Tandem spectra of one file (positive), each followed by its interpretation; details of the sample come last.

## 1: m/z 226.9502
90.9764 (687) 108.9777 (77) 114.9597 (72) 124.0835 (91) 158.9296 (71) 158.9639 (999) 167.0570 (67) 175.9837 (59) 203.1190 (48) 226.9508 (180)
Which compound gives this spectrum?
Probably not a sample metabolite as such: salt cluster ion, C3HO4F3Na3+. A better scan would help confirm this. Retention time: 596 s.

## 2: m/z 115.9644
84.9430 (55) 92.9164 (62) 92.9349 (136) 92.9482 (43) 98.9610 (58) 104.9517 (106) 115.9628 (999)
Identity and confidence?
Reads as inorganic or metal-containing ion. A better scan would help confirm this. Retention time: 597 s.

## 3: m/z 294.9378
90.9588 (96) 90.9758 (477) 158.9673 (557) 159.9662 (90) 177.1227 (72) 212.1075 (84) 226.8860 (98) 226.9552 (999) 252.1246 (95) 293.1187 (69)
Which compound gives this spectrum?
Probably not a sample metabolite as such: salt cluster ion, C4O4F6Na3+. Retention time: 596 s.

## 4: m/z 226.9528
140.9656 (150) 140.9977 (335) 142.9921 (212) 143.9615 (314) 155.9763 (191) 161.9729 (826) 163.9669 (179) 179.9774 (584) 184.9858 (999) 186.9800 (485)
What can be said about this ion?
Reads as inorganic or metal-containing ion. A better scan would help confirm this. Retention time: 597 s.

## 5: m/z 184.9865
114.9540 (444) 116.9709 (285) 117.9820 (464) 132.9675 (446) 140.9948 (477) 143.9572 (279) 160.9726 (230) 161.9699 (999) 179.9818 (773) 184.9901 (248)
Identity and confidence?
Reads as inorganic or metal-containing ion. Retention time: 598 s.

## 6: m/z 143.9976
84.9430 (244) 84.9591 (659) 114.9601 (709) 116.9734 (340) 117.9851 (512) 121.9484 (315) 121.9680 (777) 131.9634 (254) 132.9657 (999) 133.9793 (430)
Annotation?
Reads as inorganic or metal-containing ion. A better scan would help confirm this. Retention time: 599 s.

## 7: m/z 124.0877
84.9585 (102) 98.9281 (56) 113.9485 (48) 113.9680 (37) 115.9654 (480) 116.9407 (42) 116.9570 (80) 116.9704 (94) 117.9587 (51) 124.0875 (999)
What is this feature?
Ion formula probably C6H10N3+. A better scan would help confirm this. Retention time: 597 s.

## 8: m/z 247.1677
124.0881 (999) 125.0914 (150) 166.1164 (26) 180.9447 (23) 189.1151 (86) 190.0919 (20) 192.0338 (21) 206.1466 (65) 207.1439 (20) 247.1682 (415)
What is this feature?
Ion formula probably C12H19N6+. A better scan would help confirm this. Retention time: 597 s.
Peaks:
124.0881: C6H10N3+
189.1151: C10H13N4+ (loss of C2H6N2)
247.1682: C12H19N6+ (precursor)

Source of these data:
Instrument: maXis
This injection: run type: blank
Title: Staphylococcus healthy skin isolates
Accession: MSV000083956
